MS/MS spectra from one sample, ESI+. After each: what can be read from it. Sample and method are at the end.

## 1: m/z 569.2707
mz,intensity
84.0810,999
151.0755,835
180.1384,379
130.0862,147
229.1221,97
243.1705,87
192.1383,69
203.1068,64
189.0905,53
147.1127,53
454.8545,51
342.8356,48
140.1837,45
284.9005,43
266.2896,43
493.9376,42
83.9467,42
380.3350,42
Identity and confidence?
Ion C27H41N2O11+, likely [M+H]+ of C27H40N2O11; structure open. A better scan would help confirm this. Collision energy 60.
Annotated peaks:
  84.0810 C5H10N+
  130.0862 C6H12NO2+
  147.1127 C6H15N2O2+
  151.0755 C9H11O2+
  180.1384 C11H18NO+
  189.0905 C12H13O2+
  192.1383 C12H18NO+
  203.1068 C13H15O2+
  229.1221 C15H17O2+
  243.1705 C12H23N2O3+

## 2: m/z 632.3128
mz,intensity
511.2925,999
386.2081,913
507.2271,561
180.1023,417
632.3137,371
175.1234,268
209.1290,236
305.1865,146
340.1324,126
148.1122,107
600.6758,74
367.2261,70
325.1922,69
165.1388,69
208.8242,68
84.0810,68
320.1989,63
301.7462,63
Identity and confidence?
Best ion formula, uncertain: C31H46N5O7S+. Collision energy 25.
Annotated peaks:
  84.0810 C5H10N+
  148.1122 C10H14N+
  165.1388 C10H17N2+
  175.1234 C11H15N2+
  180.1023 C10H14NO2+
  209.1290 C11H17N2O2+
  305.1865 C17H25N2O3+
  367.2261 C16H35N2O5S+
  507.2271 C24H35N4O6S+ (C7H11NO lost)
  511.2925 C28H39N4O5+ (C3H7NO2S lost)
  632.3137 C31H46N5O7S+ precursor

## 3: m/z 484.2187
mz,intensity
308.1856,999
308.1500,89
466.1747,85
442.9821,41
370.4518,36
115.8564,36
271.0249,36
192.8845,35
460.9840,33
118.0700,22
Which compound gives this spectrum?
Best ion formula, uncertain: C23H34NO10+. Collision energy 15.
Annotated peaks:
  308.1500 C16H22NO5+ (C7H12O5 lost)
  308.1856 C17H26NO4+ (C6H8O6 lost)

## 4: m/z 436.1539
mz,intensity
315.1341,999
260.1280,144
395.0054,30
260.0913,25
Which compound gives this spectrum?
Ranked ion formulas (unconfirmed): C20H26N3O6S+ 0.59. The first would be C20H25N3O6S as [M+H]+. If C20H26N3O6S+: main product ions: 315.1341 C17H19N2O4+, 260.1280 C15H18NO3+. Collision energy 15.

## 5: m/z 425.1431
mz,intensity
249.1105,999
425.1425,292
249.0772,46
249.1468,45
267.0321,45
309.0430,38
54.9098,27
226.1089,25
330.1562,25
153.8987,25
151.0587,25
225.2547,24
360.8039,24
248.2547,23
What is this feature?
Best ion formula, uncertain: C18H26NaO10+. Collision energy 25.
Annotated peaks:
  249.1105 C12H18NaO4+ (C6H8O6 lost)
  249.1468 C13H22NaO3+ (C5H4O7 lost)
  267.0321 C6H12NaO10+ (C12H14 lost)
  425.1425 C18H26NaO10+ precursor

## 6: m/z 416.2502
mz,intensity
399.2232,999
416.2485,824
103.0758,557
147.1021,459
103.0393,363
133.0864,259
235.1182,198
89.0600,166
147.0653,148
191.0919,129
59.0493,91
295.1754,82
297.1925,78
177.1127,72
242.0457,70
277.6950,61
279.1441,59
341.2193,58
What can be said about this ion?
Losses from the precursor: NH3 to 399.2232. By mass alone: 147.1021 C7H15O3+, 147.0653 C6H11O4+, 133.0864 C6H13O3+, 103.0758 C5H11O2+, 103.0393 C4H7O3+, 89.0600 C4H9O2+, 59.0493 C3H7O+. Often a marker: 133.0864 (polyethylene glycol unit), 89.0600 (polyethylene glycol unit); isomers are possible. Ranked ion formulas (unconfirmed): C17H38NO10+ 0.45. Collision energy 15.

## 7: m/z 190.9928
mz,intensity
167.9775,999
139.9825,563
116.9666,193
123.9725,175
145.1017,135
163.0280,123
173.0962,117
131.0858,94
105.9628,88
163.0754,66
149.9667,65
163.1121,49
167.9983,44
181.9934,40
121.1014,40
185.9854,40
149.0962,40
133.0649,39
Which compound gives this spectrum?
Reads as inorganic or metal-containing ion. Collision energy 20.

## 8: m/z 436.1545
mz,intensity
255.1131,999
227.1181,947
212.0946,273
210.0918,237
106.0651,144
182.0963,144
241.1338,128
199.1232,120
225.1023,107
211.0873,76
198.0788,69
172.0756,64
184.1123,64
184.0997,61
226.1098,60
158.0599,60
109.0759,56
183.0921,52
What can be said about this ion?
Ranked ion formulas (unconfirmed): C20H26N3O6S+ 0.69. The first would be C20H25N3O6S as [M+H]+. If C20H26N3O6S+: fragments: 255.1131 C15H15N2O2+, 241.1338 C15H17N2O+, 227.1181 C14H15N2O+, 225.1023 C14H13N2O+, 211.0873 C13H11N2O+, 199.1232 C13H15N2+, 184.1123 C13H14N+, 183.0921 C12H11N2+, 172.0756 C11H10NO+, 158.0599 C10H8NO+, 109.0759 C6H9N2+, 106.0651 C7H8N+. Collision energy 60.

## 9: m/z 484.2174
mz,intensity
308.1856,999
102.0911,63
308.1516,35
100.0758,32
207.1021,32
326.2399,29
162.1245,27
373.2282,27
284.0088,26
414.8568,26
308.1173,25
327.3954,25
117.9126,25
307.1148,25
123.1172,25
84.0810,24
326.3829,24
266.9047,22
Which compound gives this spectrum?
Ion C23H34NO10+, likely [M+H]+ of C23H33NO10; structure open. A better scan would help confirm this. Collision energy 25.
Structure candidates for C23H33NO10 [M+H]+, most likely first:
  10% COc1cc(CCCCC(=O)N2CCC(O)CC2)ccc1OC1OC(C(=O)O)C(O)C(O)C1O (in silico)
  90% other
Annotated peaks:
  102.0911 C5H12NO+
  308.1856 C17H26NO4+ (C6H8O6 lost)

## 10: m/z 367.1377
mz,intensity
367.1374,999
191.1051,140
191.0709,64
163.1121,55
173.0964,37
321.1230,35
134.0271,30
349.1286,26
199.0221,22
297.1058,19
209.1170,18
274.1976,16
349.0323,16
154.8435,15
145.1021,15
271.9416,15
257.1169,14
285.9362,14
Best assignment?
Ion C16H24NaO8+, likely [M+Na]+ of C16H24O8; structure open. A better scan would help confirm this. Collision energy 15.
Annotated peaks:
  145.1021 C11H13+
  163.1121 C11H15O+
  173.0964 C12H13O+ (C4H11NaO7 lost)
  191.0709 C11H11O3+ (C5H13NaO5 lost)
  191.1051 C10H16NaO2+ (C6H8O6 lost)
  199.0221 C6H8NaO6+ (C10H16O2 lost)
  209.1170 C12H17O3+ (C4H7NaO5 lost)
  367.1374 C16H24NaO8+ precursor

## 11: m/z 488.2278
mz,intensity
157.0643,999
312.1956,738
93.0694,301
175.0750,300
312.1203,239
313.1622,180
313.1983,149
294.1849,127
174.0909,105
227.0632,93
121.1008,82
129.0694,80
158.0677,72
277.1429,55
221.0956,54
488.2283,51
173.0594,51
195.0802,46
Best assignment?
Best ion formula, uncertain: C26H34NO8+. Collision energy 25.
Annotated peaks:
  93.0694 C7H9+
  121.1008 C9H13+
  129.0694 C10H9+
  157.0643 C11H9O+
  173.0594 C11H9O2+
  174.0909 C11H12NO+
  175.0750 C11H11O2+
  195.0802 C14H11O+
  221.0956 C16H13O+
  277.1429 C16H21O4+
  294.1849 C20H24NO+ (C6H10O7 lost)
  312.1203 C15H20O7+•
  312.1956 C20H26NO2+ (C6H8O6 lost)
  488.2283 C26H34NO8+ precursor

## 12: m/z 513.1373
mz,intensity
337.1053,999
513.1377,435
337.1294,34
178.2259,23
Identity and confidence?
Best ion formula, uncertain: C24H26NaO11+. Collision energy 15.
Annotated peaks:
  337.1053 C18H18NaO5+ (C6H8O6 lost)
  513.1377 C24H26NaO11+ precursor

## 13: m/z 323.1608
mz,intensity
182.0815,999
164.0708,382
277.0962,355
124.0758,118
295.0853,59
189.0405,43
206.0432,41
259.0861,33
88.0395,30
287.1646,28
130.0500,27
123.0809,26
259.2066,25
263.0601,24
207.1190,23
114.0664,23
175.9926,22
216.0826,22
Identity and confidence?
Best ion formula, uncertain: C16H23N2O5+. Collision energy 20.
Annotated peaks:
  124.0758 C7H10NO+ (C9H13NO4 lost)
  164.0708 C9H10NO2+ (C7H13NO3 lost)
  182.0815 C9H12NO3+ (C7H11NO2 lost)

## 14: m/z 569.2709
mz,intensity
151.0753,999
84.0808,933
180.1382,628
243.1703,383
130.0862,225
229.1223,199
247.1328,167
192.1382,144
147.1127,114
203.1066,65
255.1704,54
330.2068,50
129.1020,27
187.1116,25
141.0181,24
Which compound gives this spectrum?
Best ion formula, uncertain: C27H41N2O11+. Collision energy 50.
Annotated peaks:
  84.0808 C5H10N+
  130.0862 C6H12NO2+
  147.1127 C6H15N2O2+
  151.0753 C9H11O2+
  180.1382 C11H18NO+
  192.1382 C12H18NO+
  203.1066 C13H15O2+
  229.1223 C15H17O2+
  243.1703 C12H23N2O3+
  247.1328 C15H19O3+
  255.1704 C13H23N2O3+
  330.2068 C20H28NO3+

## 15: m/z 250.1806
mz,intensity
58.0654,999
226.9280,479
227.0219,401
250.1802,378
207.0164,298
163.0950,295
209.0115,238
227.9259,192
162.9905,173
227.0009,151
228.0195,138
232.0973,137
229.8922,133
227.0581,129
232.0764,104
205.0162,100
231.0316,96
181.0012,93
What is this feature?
The ion is C15H24NO2+. A better scan would help confirm this. Collision energy 20.

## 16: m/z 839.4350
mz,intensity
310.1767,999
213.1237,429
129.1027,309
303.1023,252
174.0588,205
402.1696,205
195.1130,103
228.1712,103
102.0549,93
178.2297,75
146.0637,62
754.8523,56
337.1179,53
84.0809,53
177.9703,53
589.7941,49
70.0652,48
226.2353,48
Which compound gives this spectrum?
Ion C38H63N8O11S+, likely [M+H]+ of C38H62N8O11S; structure open. Collision energy 25.
Structure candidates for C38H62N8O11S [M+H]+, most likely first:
  12% CSCCC(NC(C)=O)C(=O)NC(CCC(=O)O)C(=O)NC(C(=O)NC(CCCCN)C(=O)N1CCCC1C(=O)N1CCCC1C(=O)N1CCCC1C(=O)O)C(C)C (in silico)
  88% other
Annotated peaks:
  70.0652 C4H8N+
  84.0809 C5H10N+
  102.0549 C4H8NO2+
  129.1027 C6H13N2O+
  146.0637 C6H12NOS+
  174.0588 C7H12NO2S+
  228.1712 C11H22N3O2+
  310.1767 C15H24N3O4+

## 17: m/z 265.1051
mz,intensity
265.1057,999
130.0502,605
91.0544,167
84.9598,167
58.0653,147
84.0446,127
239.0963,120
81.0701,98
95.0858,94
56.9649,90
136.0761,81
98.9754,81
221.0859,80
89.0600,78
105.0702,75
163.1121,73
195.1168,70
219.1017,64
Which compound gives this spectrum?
By mass alone: 163.1121 C11H15O+, 136.0761 C8H10NO+, 130.0502 C5H8NO3+, 105.0702 C8H9+, 95.0858 C7H11+, 91.0544 C7H7+, 89.0600 C4H9O2+, 84.0446 C4H6NO+, 81.0701 C6H9+, 58.0653 C3H8N+. Often a marker: 91.0544 (benzyl or tropylium), 84.0446 (glutamate or glutamine fragment); isomers are possible. Collision energy 30.

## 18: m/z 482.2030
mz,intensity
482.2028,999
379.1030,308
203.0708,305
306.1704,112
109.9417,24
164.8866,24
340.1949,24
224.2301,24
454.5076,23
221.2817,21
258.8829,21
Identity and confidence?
Losses from the precursor: C6H8O6 to 306.1704. Ranked ion formulas (unconfirmed): C23H32NO10+ 0.63. If C23H32NO10+: assigned ions: 379.1030 C18H19O9+, 306.1704 C17H24NO4+, 203.0708 C12H11O3+. Collision energy 10.

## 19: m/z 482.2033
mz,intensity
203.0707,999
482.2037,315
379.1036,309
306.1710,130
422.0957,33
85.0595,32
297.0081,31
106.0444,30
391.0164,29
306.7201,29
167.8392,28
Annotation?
Losses from the precursor: C6H8O6 to 306.1710. Ranked ion formulas (unconfirmed): C23H32NO10+ 0.40. Collision energy 15.

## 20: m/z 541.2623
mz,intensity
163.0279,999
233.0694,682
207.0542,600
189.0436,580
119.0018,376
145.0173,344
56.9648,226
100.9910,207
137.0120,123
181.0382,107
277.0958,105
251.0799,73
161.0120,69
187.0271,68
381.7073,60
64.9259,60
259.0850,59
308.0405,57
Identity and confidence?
The ion is C22H46KO12+. Another ion of the same compound would help confirm this. Much of the strong signal is not assigned to this ion. Collision energy 60.

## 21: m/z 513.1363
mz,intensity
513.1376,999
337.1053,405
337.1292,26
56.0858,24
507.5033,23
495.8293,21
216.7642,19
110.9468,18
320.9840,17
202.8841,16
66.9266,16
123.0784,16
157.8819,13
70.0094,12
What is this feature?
Best ion formula, uncertain: C24H26NaO11+. A better scan would help confirm this. Collision energy 10.
Annotated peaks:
  337.1053 C18H18NaO5+ (C6H8O6 lost)
  337.1292 C17H21O7+ (C7H5NaO4 lost)
  513.1376 C24H26NaO11+ precursor

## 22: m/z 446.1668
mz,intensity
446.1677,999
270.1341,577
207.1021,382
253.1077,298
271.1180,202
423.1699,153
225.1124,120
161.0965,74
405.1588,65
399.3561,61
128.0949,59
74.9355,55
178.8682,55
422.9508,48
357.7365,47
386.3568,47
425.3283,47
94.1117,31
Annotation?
The ion is C19H28NO11+. A better scan would help confirm this. Collision energy 10.
Annotated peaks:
  161.0965 C11H13O+
  207.1021 C12H15O3+
  225.1124 C12H17O4+
  253.1077 C13H17O5+ (C6H11NO6 lost)
  270.1341 C13H20NO5+ (C6H8O6 lost)
  271.1180 C13H19O6+ (C6H9NO5 lost)
  446.1677 C19H28NO11+ precursor

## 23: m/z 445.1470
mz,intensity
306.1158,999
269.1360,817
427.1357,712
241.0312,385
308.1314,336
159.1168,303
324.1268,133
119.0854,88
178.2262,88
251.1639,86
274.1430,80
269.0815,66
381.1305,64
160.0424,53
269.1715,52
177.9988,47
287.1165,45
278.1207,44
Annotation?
Losses from the precursor: H2O to 427.1357. By mass alone: 159.1168 C12H15+, 119.0854 C9H11+. Collision energy 25.

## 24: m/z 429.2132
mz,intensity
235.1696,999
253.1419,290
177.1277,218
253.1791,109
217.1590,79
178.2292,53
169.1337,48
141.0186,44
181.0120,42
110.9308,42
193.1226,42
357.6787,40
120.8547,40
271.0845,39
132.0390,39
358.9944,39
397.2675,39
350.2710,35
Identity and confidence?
Best ion formula, uncertain: C21H33O9+. Collision energy 25.
Annotated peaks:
  141.0186 C6H5O4+
  177.1277 C12H17O+
  193.1226 C12H17O2+
  217.1590 C15H21O+
  235.1696 C15H23O2+ (C6H10O7 lost)

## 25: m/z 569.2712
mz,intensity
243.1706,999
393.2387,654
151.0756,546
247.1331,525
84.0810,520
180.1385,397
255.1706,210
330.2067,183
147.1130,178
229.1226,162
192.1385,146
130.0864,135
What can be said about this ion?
Best ion formula, uncertain: C27H41N2O11+. Collision energy 40.
Annotated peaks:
  84.0810 C5H10N+
  130.0864 C6H12NO2+
  147.1130 C6H15N2O2+
  151.0756 C9H11O2+
  180.1385 C11H18NO+
  192.1385 C12H18NO+
  229.1226 C15H17O2+
  243.1706 C12H23N2O3+
  247.1331 C15H19O3+
  255.1706 C13H23N2O3+
  330.2067 C20H28NO3+
  393.2387 C21H33N2O5+ (C6H8O6 lost)

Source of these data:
Source given for the study: Homo sapiens
Data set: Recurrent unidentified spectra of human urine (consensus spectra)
